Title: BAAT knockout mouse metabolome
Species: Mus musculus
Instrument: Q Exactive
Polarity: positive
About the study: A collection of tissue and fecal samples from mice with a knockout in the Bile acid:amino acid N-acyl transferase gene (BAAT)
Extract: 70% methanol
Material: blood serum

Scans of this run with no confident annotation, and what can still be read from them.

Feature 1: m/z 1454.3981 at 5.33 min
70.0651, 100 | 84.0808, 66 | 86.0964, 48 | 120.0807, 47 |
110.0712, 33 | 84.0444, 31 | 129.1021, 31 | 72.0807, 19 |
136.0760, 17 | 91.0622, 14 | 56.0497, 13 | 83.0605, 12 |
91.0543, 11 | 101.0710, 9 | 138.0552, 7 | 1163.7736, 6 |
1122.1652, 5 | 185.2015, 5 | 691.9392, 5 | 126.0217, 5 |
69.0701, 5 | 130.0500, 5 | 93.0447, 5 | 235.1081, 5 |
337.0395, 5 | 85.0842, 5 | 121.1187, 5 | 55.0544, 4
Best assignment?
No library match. Formula: undetermined. Low-mass fragments fit 86.0964 C5H12N+, 84.0808 C5H10N+, 70.0651 C4H8N+. Possible markers: 86.0964 (leucine or isoleucine immonium), 84.0808 (lysine or pipecolate immonium), 70.0651 (proline immonium).

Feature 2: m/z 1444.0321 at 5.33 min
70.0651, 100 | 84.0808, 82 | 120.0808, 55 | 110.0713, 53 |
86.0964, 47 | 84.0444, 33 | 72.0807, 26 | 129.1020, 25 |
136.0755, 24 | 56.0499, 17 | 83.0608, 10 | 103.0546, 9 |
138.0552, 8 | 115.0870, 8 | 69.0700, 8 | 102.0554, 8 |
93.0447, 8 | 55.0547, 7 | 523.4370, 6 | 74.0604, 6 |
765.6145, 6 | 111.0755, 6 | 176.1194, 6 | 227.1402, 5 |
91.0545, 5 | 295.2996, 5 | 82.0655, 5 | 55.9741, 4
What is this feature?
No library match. Formula: undetermined. Low-mass fragments fit 120.0808 C8H10N+, 84.0808 C5H10N+, 70.0651 C4H8N+. Possible markers: 120.0808 (phenylalanine immonium), 84.0808 (lysine or pipecolate immonium), 70.0651 (proline immonium).

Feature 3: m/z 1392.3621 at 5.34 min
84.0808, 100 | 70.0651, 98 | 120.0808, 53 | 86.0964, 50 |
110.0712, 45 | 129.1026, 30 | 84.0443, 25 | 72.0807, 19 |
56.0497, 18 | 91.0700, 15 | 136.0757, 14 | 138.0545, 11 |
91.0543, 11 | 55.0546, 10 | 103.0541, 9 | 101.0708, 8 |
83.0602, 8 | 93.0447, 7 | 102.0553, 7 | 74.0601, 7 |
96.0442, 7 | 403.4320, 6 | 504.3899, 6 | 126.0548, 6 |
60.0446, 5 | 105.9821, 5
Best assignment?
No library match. Formula: undetermined. Low-mass fragments fit 120.0808 C8H10N+, 84.0808 C5H10N+, 70.0651 C4H8N+. Possible markers: 120.0808 (phenylalanine immonium), 84.0808 (lysine or pipecolate immonium), 70.0651 (proline immonium).

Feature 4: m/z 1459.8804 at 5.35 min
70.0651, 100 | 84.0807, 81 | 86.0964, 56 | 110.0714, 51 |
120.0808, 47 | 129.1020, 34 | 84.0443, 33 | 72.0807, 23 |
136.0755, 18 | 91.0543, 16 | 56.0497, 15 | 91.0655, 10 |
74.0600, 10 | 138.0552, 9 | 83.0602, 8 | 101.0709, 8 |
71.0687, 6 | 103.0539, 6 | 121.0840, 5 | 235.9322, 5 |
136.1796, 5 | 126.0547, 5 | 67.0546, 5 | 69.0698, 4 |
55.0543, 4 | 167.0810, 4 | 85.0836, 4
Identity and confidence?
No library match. Formula: undetermined. Low-mass fragments fit 86.0964 C5H12N+, 84.0807 C5H10N+, 70.0651 C4H8N+. Possible markers: 86.0964 (leucine or isoleucine immonium), 84.0807 (lysine or pipecolate immonium), 70.0651 (proline immonium).

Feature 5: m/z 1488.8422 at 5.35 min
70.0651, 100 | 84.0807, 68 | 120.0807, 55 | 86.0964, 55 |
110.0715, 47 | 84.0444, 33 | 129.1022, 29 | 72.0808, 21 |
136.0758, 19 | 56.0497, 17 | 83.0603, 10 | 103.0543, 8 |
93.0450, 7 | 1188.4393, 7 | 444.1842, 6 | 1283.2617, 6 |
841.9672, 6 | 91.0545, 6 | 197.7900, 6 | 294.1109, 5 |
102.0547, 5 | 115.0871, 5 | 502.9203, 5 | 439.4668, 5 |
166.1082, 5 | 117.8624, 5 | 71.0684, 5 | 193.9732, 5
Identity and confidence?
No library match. Formula: undetermined. Low-mass fragments fit 120.0807 C8H10N+, 84.0807 C5H10N+, 70.0651 C4H8N+. Possible markers: 120.0807 (phenylalanine immonium), 84.0807 (lysine or pipecolate immonium), 70.0651 (proline immonium).

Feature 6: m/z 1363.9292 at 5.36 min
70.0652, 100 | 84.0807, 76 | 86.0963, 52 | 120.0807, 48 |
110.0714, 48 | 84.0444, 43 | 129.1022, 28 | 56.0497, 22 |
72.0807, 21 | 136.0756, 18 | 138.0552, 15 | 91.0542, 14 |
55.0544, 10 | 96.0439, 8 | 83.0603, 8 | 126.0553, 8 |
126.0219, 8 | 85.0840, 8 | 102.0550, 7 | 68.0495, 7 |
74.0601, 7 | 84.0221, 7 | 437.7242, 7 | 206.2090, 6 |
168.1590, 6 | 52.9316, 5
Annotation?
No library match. Formula: undetermined. Low-mass fragments fit 86.0963 C5H12N+, 84.0807 C5H10N+, 70.0652 C4H8N+. Possible markers: 86.0963 (leucine or isoleucine immonium), 84.0807 (lysine or pipecolate immonium), 70.0652 (proline immonium).

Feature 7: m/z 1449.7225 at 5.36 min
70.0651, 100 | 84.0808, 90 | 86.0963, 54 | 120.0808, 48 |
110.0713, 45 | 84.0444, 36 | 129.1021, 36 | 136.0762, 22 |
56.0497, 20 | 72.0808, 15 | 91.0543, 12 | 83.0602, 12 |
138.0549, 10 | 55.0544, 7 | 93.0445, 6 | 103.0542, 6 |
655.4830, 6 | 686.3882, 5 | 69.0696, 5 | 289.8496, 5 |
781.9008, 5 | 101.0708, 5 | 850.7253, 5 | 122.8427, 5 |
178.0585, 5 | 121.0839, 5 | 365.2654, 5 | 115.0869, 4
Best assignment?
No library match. Formula: undetermined. Low-mass fragments fit 86.0963 C5H12N+, 84.0808 C5H10N+, 70.0651 C4H8N+. Possible markers: 86.0963 (leucine or isoleucine immonium), 84.0808 (lysine or pipecolate immonium), 70.0651 (proline immonium).

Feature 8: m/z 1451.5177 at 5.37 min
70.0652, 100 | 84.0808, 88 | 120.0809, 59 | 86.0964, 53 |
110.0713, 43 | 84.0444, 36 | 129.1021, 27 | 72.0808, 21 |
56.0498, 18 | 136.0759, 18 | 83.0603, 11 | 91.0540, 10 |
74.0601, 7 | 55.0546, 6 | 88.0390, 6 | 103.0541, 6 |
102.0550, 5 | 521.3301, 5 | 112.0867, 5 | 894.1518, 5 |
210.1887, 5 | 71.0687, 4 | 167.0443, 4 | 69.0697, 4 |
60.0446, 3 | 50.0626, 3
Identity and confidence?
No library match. Formula: undetermined. Low-mass fragments fit 120.0809 C8H10N+, 84.0808 C5H10N+, 70.0652 C4H8N+. Possible markers: 120.0809 (phenylalanine immonium), 84.0808 (lysine or pipecolate immonium), 70.0652 (proline immonium).

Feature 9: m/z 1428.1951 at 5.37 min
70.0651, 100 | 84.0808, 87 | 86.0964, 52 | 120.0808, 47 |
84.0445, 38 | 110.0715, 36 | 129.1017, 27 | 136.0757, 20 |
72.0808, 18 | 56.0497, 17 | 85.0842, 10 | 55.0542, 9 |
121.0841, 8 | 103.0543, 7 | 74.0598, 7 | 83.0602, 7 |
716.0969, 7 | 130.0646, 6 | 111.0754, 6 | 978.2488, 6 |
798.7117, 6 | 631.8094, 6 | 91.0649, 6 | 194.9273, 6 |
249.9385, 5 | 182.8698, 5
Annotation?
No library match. Formula: undetermined. Low-mass fragments fit 86.0964 C5H12N+, 84.0808 C5H10N+, 70.0651 C4H8N+. Possible markers: 86.0964 (leucine or isoleucine immonium), 84.0808 (lysine or pipecolate immonium), 70.0651 (proline immonium).

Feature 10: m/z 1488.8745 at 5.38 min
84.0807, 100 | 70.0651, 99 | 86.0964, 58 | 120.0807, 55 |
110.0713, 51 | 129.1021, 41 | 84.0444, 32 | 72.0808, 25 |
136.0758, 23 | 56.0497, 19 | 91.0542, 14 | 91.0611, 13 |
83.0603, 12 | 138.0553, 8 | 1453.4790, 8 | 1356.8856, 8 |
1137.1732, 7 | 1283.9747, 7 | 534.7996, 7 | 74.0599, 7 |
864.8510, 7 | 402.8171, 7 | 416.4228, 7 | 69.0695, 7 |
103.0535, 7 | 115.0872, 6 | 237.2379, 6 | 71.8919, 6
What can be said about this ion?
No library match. Formula: undetermined. Low-mass fragments fit 86.0964 C5H12N+, 84.0807 C5H10N+, 70.0651 C4H8N+. Possible markers: 86.0964 (leucine or isoleucine immonium), 84.0807 (lysine or pipecolate immonium), 70.0651 (proline immonium).

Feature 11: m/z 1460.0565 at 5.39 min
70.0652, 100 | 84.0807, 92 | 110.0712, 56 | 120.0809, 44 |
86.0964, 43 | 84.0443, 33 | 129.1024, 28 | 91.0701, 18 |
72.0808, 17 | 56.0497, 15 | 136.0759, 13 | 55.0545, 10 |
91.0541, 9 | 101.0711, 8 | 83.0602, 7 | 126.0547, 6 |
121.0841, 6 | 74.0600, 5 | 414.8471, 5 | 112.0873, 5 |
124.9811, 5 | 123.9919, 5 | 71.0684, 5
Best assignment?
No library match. Formula: undetermined. Low-mass fragments fit 110.0712 C5H8N3+, 84.0807 C5H10N+, 70.0652 C4H8N+. Possible markers: 110.0712 (histidine immonium), 84.0807 (lysine or pipecolate immonium), 70.0652 (proline immonium).

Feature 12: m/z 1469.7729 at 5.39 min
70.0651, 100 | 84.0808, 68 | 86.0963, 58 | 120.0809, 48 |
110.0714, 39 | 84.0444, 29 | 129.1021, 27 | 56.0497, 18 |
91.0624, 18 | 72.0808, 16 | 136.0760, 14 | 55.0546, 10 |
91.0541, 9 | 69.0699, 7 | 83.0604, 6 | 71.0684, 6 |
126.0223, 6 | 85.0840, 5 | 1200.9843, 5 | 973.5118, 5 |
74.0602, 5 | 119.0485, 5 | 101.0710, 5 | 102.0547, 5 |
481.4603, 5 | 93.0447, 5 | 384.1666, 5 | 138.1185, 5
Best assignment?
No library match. Formula: undetermined. Low-mass fragments fit 86.0963 C5H12N+, 84.0808 C5H10N+, 70.0651 C4H8N+. Possible markers: 86.0963 (leucine or isoleucine immonium), 84.0808 (lysine or pipecolate immonium), 70.0651 (proline immonium).

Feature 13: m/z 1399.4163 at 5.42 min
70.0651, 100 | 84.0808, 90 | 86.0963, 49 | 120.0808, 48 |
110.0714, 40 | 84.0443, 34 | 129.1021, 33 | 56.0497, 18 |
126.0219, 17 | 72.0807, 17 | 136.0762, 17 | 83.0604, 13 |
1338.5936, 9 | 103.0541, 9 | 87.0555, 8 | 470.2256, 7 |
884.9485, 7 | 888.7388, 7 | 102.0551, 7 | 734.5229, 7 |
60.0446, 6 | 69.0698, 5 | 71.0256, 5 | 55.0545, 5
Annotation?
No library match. Formula: undetermined. Low-mass fragments fit 86.0963 C5H12N+, 84.0808 C5H10N+, 70.0651 C4H8N+. Possible markers: 86.0963 (leucine or isoleucine immonium), 84.0808 (lysine or pipecolate immonium), 70.0651 (proline immonium).

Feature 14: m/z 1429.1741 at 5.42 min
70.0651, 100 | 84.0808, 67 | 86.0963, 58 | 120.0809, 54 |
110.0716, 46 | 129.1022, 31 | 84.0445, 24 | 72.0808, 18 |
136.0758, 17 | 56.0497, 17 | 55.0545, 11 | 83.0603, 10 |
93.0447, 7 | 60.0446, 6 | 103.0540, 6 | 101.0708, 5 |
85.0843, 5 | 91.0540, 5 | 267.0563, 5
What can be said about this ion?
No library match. Formula: undetermined. Low-mass fragments fit 86.0963 C5H12N+, 84.0808 C5H10N+, 70.0651 C4H8N+. Possible markers: 86.0963 (leucine or isoleucine immonium), 84.0808 (lysine or pipecolate immonium), 70.0651 (proline immonium).

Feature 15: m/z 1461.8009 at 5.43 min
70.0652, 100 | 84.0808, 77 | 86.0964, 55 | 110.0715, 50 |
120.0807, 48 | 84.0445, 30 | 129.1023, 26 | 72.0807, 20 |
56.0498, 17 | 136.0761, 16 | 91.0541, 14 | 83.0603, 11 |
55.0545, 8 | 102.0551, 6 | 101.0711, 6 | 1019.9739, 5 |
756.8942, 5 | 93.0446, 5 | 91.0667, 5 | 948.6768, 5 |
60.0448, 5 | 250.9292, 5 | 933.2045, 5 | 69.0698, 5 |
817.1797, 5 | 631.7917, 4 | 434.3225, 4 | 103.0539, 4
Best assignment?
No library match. Formula: undetermined. Low-mass fragments fit 86.0964 C5H12N+, 84.0808 C5H10N+, 70.0652 C4H8N+. Possible markers: 86.0964 (leucine or isoleucine immonium), 84.0808 (lysine or pipecolate immonium), 70.0652 (proline immonium).

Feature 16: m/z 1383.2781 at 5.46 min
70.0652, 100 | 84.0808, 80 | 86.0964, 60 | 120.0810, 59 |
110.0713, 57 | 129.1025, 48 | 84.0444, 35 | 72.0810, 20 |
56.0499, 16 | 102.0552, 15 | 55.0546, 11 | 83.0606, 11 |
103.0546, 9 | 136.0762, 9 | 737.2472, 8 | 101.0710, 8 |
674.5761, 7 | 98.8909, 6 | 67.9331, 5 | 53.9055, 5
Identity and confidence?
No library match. Formula: undetermined. Low-mass fragments fit 86.0964 C5H12N+, 84.0808 C5H10N+, 70.0652 C4H8N+. Possible markers: 86.0964 (leucine or isoleucine immonium), 84.0808 (lysine or pipecolate immonium), 70.0652 (proline immonium).

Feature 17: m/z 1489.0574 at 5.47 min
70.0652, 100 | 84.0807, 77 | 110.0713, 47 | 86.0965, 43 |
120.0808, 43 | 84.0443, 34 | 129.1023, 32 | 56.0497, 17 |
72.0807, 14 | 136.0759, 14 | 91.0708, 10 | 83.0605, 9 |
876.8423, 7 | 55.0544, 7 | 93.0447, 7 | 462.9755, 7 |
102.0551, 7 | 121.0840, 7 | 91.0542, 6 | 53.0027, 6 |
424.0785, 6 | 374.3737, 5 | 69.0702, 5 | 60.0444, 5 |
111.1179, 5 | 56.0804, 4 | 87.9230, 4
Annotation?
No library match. Formula: undetermined. Low-mass fragments fit 110.0713 C5H8N3+, 84.0807 C5H10N+, 70.0652 C4H8N+. Possible markers: 110.0713 (histidine immonium), 84.0807 (lysine or pipecolate immonium), 70.0652 (proline immonium).

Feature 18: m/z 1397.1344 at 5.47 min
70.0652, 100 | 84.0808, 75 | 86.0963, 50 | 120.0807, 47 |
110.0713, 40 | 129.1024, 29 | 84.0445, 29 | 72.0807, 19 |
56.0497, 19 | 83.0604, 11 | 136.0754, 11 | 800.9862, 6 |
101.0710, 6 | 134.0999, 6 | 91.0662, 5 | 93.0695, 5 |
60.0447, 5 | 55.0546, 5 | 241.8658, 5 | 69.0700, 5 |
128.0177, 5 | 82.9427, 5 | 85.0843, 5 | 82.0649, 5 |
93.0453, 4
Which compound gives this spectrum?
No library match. Formula: undetermined. Low-mass fragments fit 86.0963 C5H12N+, 84.0808 C5H10N+, 70.0652 C4H8N+. Possible markers: 86.0963 (leucine or isoleucine immonium), 84.0808 (lysine or pipecolate immonium), 70.0652 (proline immonium).

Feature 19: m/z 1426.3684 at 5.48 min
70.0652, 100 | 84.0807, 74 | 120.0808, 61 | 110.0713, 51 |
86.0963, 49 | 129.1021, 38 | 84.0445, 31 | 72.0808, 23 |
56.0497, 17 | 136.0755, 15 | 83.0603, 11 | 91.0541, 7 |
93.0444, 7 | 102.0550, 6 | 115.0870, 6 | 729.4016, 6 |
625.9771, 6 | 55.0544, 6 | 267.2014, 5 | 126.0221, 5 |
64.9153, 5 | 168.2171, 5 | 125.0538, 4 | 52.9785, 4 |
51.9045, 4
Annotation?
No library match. Formula: undetermined. Low-mass fragments fit 120.0808 C8H10N+, 84.0807 C5H10N+, 70.0652 C4H8N+. Possible markers: 120.0808 (phenylalanine immonium), 84.0807 (lysine or pipecolate immonium), 70.0652 (proline immonium).
